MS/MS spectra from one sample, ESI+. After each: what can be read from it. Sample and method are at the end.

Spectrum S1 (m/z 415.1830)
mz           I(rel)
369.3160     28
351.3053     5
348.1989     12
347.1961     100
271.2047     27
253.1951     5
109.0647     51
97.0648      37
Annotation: Small ions: 109.0647 C7H9O+, 97.0648 C6H9O+. It comes off at 449 s.

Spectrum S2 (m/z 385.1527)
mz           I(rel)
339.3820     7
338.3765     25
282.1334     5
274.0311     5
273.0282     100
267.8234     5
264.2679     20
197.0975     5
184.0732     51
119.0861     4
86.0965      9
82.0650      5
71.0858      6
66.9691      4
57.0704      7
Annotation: Small ions: 86.0965 C5H12N+, 71.0858 C5H11+, 57.0704 C4H9+. It comes off at 453 s.

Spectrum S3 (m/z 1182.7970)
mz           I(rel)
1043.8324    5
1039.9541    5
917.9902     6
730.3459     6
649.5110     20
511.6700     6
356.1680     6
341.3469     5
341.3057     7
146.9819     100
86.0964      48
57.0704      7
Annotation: Small ions: 86.0964 C5H12N+, 57.0704 C4H9+. It comes off at 468 s.

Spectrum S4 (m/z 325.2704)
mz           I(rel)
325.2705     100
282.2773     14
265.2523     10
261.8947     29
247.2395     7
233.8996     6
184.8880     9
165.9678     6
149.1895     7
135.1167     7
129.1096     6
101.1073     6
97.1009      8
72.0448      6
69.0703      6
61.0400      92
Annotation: Small ions: 101.1073 C5H13N2+, 97.1009 C7H13+, 72.0448 C3H6NO+, 69.0703 C5H9+. It comes off at 481 s.

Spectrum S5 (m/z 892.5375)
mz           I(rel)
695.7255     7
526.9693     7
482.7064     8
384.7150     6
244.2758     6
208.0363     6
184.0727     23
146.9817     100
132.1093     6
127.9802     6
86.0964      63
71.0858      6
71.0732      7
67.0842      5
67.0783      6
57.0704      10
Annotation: Small ions: 86.0964 C5H12N+, 71.0858 C5H11+, 57.0704 C4H9+. It comes off at 497 s.

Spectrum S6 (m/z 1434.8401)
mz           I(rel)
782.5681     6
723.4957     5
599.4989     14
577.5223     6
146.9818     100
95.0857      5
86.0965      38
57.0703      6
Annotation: Small ions: 86.0965 C5H12N+, 57.0703 C4H9+. It comes off at 521 s.

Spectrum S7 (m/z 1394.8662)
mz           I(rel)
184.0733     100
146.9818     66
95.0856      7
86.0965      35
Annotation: Small ions: 95.0856 C7H11+, 86.0965 C5H12N+. It comes off at 529 s.

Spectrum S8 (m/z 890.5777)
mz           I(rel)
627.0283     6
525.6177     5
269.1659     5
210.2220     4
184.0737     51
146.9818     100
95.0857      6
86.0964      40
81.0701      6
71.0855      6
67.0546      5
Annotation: Small ions: 95.0857 C7H11+, 86.0964 C5H12N+, 81.0701 C6H9+, 71.0855 C5H11+. It comes off at 530 s.

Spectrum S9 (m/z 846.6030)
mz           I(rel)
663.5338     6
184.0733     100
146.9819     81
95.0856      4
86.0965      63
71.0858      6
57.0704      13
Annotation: Small ions: 86.0965 C5H12N+, 71.0858 C5H11+, 57.0704 C4H9+. It comes off at 531 s.

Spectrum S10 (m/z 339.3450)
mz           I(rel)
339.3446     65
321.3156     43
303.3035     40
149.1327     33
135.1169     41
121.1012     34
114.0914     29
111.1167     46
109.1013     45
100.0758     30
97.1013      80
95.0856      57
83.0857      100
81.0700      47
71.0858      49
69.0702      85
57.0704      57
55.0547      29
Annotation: Tentatively the lipid FA 22:1 amide (C22H43NO, [M+H]+). The selected precursor is its M+1 isotope peak. Confidence 0.91. It comes off at 545 s.
